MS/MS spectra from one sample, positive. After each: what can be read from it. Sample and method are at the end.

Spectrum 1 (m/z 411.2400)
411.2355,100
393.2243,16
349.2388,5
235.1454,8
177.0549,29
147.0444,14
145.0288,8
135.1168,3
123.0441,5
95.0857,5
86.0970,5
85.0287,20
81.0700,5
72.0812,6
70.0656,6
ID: Fragments with one fitting formula: 135.1168 C10H15+, 123.0441 C7H7O2+, 95.0857 C7H11+, 86.0970 C5H12N+, 85.0287 C4H5O2+, 81.0700 C6H9+, 72.0812 C4H10N+, 70.0656 C4H8N+. Commonly read as 86.0970 (leucine or isoleucine immonium), 70.0656 (proline immonium), though other structures fit. Retention 227 s.

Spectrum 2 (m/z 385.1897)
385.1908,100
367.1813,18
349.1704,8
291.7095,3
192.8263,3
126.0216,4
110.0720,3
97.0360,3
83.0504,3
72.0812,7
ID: Mass differences fit 2 H2O to 349.1704. Fragments with one fitting formula: 72.0812 C4H10N+. Formula candidates: C25H25N2O2+, score 0.24. Retention 255 s.

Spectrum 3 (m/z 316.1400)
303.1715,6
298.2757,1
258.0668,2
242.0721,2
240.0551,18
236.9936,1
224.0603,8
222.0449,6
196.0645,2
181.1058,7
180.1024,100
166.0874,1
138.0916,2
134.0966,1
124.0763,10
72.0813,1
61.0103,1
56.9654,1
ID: Fragments with one fitting formula: 124.0763 C7H10NO+. Formula candidates: C14H22NO7+, score 0.30. Retention 307 s.

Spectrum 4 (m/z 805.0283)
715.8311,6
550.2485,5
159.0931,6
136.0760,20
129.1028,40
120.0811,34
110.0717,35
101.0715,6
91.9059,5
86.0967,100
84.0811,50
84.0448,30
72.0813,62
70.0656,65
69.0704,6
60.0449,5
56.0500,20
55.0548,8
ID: Fragments with one fitting formula: 136.0760 C8H10NO+, 129.1028 C6H13N2O+, 120.0811 C8H10N+, 110.0717 C5H8N3+, 101.0715 C4H9N2O+, 86.0967 C5H12N+, 84.0811 C5H10N+, 84.0448 C4H6NO+, 72.0813 C4H10N+, 70.0656 C4H8N+, 69.0704 C5H9+, 56.0500 C3H6N+, 55.0548 C4H7+. Commonly read as 136.0760 (tyrosine immonium), 120.0811 (phenylalanine immonium), 110.0717 (histidine immonium), though other structures fit. Retention 286 s.

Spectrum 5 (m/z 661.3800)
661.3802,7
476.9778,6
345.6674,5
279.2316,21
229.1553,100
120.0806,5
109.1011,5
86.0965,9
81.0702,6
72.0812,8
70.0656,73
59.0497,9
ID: Fragments with one fitting formula: 109.1011 C8H13+, 86.0965 C5H12N+, 81.0702 C6H9+, 72.0812 C4H10N+, 70.0656 C4H8N+, 59.0497 C3H7O+. Commonly read as 70.0656 (proline immonium), though other structures fit. Retention 388 s.

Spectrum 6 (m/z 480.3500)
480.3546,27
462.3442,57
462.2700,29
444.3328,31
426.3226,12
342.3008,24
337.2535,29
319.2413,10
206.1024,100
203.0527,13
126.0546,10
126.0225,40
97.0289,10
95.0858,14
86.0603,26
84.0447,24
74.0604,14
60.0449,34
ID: Fragments with one fitting formula: 97.0289 C5H5O2+, 95.0858 C7H11+, 86.0603 C4H8NO+, 84.0447 C4H6NO+, 74.0604 C3H8NO+, 60.0449 C2H6NO+. Commonly read as 84.0447 (glutamate or glutamine fragment), though other structures fit. Retention 322 s.

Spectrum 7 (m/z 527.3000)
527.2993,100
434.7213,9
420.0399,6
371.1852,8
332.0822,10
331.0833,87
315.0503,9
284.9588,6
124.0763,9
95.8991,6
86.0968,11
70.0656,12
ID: Fragments with one fitting formula: 124.0763 C7H10NO+, 86.0968 C5H12N+, 70.0656 C4H8N+. Retention 267 s.

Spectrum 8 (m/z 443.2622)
443.2625,100 <C21H40NaO8+ (precursor)>
351.0874,7
311.2172,5
267.1709,37
250.1441,22
212.0852,4
179.0707,4 <C10H11O3+>
177.0548,20 <C10H9O3+>
138.0639,5
137.0601,86 <C8H9O2+>
86.0968,5
72.0812,26
70.0656,6
ID: Ion formula probably C21H40NaO8+. This ion alone may not settle the call. Estimated probability 0.63. Retention 249 s.

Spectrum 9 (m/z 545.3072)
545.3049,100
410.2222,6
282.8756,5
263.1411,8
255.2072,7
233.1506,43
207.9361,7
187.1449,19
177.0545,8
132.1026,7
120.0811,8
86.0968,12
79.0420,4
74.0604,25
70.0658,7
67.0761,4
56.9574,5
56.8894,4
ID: Fragments with one fitting formula: 132.1026 C6H14NO2+, 120.0811 C8H10N+, 86.0968 C5H12N+, 74.0604 C3H8NO+, 70.0658 C4H8N+. Commonly read as 120.0811 (phenylalanine immonium), 86.0968 (leucine or isoleucine immonium), 70.0658 (proline immonium), though other structures fit. Formula candidates: C26H45N2O10+, score 0.39. Retention 276 s.

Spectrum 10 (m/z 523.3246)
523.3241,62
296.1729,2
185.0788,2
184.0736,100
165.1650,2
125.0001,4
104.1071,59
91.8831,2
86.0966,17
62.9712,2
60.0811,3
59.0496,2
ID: Fragments with one fitting formula: 104.1071 C5H14NO+, 86.0966 C5H12N+. Commonly read as 104.1071 (choline), though other structures fit. Retention 409 s.

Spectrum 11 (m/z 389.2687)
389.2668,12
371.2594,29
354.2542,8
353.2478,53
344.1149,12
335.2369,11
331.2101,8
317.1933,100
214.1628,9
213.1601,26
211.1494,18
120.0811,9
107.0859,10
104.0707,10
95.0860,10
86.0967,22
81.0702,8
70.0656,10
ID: Mass differences fit H2O to 371.2594, 2 H2O to 353.2478, 3 H2O to 335.2369. Fragments with one fitting formula: 120.0811 C8H10N+, 107.0859 C8H11+, 104.0707 C4H10NO2+, 95.0860 C7H11+, 86.0967 C5H12N+, 81.0702 C6H9+, 70.0656 C4H8N+. Commonly read as 86.0967 (leucine or isoleucine immonium), though other structures fit. Retention 217 s.

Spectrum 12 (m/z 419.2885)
419.2904,100 <C24H39N2O4+ (precursor)>
400.3250,4
133.1583,4
121.0650,4 <C8H9O+>
117.1478,3
102.1327,3
86.0968,5 <C5H12N+>
73.0042,4
70.0657,14 <C4H8N+>
69.0702,3 <C5H9+>
55.9108,2
ID: Ion formula probably C24H39N2O4+. A better scan would help confirm this. Estimated probability 0.74. Retention 253 s.

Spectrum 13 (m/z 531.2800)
450.2983,9 <C24H40N3O5+>
275.1774,7
269.1501,18 <C13H21N2O4+>
263.1393,22 <C14H19N2O3+>
251.1398,10 <C13H19N2O3+>
241.1543,22 <C12H21N2O3+>
225.1263,5
223.1445,20 <C12H19N2O2+>
197.1301,7
162.0921,4 <C10H12NO+>
128.0708,5 <C6H10NO2+>
120.0812,74 <C8H10N+>
116.0709,44 <C5H10NO2+>
110.0715,21 <C5H8N3+>
86.0967,100 <C5H12N+>
84.0812,6 <C5H10N+>
72.0811,26 <C4H10N+>
70.0655,36 <C4H8N+>
ID: Ion formula probably C25H40N4NaO7+. This ion alone may not settle the call. Estimated probability 0.78. Retention 214 s.

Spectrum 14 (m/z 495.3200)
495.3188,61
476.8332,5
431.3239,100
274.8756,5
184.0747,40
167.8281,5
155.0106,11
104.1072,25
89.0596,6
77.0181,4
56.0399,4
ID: Fragments with one fitting formula: 104.1072 C5H14NO+, 89.0596 C4H9O2+. Commonly read as 104.1072 (choline), though other structures fit. Retention 416 s.

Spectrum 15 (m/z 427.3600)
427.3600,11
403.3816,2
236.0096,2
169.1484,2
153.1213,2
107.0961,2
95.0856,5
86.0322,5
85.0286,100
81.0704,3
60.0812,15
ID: Ion formula C25H48NO4+; adduct and structure open. Likely class: Fatty Acyls. The selected precursor is its M+1 isotope peak. Estimated probability 0.95. Retention 399 s.

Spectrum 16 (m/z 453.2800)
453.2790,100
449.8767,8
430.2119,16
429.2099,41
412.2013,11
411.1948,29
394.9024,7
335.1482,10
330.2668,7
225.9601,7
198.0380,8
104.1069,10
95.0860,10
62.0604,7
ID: Ion formula probably C21H43NO7P+. The selected precursor is its M+1 isotope peak. Retention 350 s.

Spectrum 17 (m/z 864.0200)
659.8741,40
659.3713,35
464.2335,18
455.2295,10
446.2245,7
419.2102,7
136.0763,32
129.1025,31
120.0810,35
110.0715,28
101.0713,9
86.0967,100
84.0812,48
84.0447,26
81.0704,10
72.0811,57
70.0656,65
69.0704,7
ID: Fragments with one fitting formula: 136.0763 C8H10NO+, 129.1025 C6H13N2O+, 120.0810 C8H10N+, 110.0715 C5H8N3+, 101.0713 C4H9N2O+, 86.0967 C5H12N+, 84.0812 C5H10N+, 84.0447 C4H6NO+, 81.0704 C6H9+, 72.0811 C4H10N+, 70.0656 C4H8N+, 69.0704 C5H9+. Commonly read as 136.0763 (tyrosine immonium), 120.0810 (phenylalanine immonium), 110.0715 (histidine immonium), though other structures fit. Retention 279 s.

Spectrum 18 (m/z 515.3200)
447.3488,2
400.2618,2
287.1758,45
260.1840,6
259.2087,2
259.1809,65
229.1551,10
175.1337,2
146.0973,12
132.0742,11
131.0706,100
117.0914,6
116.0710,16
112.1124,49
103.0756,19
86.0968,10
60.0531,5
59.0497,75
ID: Fragments with one fitting formula: 146.0973 C10H12N+, 131.0706 C6H11O3+, 117.0914 C6H13O2+, 116.0710 C5H10NO2+, 112.1124 C7H14N+, 103.0756 C5H11O2+, 86.0968 C5H12N+, 59.0497 C3H7O+. Retention 278 s.

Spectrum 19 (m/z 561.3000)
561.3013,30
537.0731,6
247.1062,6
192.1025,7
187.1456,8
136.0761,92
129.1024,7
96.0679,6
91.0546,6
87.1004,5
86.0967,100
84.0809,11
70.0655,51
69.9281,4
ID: Fragments with one fitting formula: 136.0761 C8H10NO+, 129.1024 C6H13N2O+, 91.0546 C7H7+, 86.0967 C5H12N+, 84.0809 C5H10N+, 70.0655 C4H8N+. Commonly read as 136.0761 (tyrosine immonium), 86.0967 (leucine or isoleucine immonium), 70.0655 (proline immonium), though other structures fit. Formula candidates: C30H45N2O6S+, score 0.13. Retention 254 s.

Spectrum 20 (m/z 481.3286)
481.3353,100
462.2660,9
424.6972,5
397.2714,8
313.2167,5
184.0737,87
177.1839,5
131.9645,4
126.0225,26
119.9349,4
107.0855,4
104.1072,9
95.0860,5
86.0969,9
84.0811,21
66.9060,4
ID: Fragments with one fitting formula: 107.0855 C8H11+, 104.1072 C5H14NO+, 95.0860 C7H11+, 86.0969 C5H12N+, 84.0811 C5H10N+. Commonly read as 84.0811 (lysine or pipecolate immonium), though other structures fit. Retention 348 s.

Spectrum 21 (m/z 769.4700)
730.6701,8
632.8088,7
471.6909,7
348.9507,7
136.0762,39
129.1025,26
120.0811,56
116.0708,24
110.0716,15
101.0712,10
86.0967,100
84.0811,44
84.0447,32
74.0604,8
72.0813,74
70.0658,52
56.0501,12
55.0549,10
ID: Fragments with one fitting formula: 136.0762 C8H10NO+, 129.1025 C6H13N2O+, 120.0811 C8H10N+, 116.0708 C5H10NO2+, 110.0716 C5H8N3+, 101.0712 C4H9N2O+, 86.0967 C5H12N+, 84.0811 C5H10N+, 84.0447 C4H6NO+, 74.0604 C3H8NO+, 72.0813 C4H10N+, 70.0658 C4H8N+, 56.0501 C3H6N+, 55.0549 C4H7+. Commonly read as 136.0762 (tyrosine immonium), 120.0811 (phenylalanine immonium), 110.0716 (histidine immonium), though other structures fit. Retention 312 s.

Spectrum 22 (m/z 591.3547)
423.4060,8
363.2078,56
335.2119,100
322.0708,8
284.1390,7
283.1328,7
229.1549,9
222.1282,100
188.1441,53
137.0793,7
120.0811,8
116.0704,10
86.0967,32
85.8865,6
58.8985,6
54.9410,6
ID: Fragments with one fitting formula: 120.0811 C8H10N+, 116.0704 C5H10NO2+, 86.0967 C5H12N+. Commonly read as 86.0967 (leucine or isoleucine immonium), though other structures fit. Formula candidates: C34H47N4O5+, score 0.08. Retention 357 s.

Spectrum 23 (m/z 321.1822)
303.1709,19 <C17H23N2O3+>
275.1754,42 <C16H23N2O2+>
196.0976,26 <C10H14NO3+>
178.0862,61 <C10H12NO2+>
168.1023,97 <C9H14NO2+>
150.0917,100 <C9H12NO+>
136.0758,18 <C8H10NO+>
126.0916,39 <C7H12NO+>
121.1014,6 <C9H13+>
108.0807,62 <C7H10N+>
107.0856,5 <C8H11+>
95.0855,5 <C7H11+>
93.0700,7 <C7H9+>
86.0967,11 <C5H12N+>
83.0859,13 <C6H11+>
81.0702,6 <C6H9+>
69.0704,8 <C5H9+>
55.0548,11 <C4H7+>
ID: Likely formula C17H24N2O4 ([M+H]+, ion C17H25N2O4+). Estimated probability 0.90. Retention 219 s.

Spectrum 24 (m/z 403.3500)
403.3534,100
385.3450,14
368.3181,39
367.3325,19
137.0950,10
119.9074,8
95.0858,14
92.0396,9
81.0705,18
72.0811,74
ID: Fragments with one fitting formula: 95.0858 C7H11+, 81.0705 C6H9+, 72.0811 C4H10N+. Retention 267 s.

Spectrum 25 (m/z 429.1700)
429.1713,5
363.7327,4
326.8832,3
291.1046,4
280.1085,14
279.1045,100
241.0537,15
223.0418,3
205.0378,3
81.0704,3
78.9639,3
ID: Formula candidates: C19H29N2O7S+, score 0.10. Retention 390 s.

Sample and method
Source: Mus musculus
Mass spectrometer: Q Exactive
Sample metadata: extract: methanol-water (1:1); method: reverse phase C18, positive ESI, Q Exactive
Dataset: ABX 3D Mouse Plates 1-16
Accession: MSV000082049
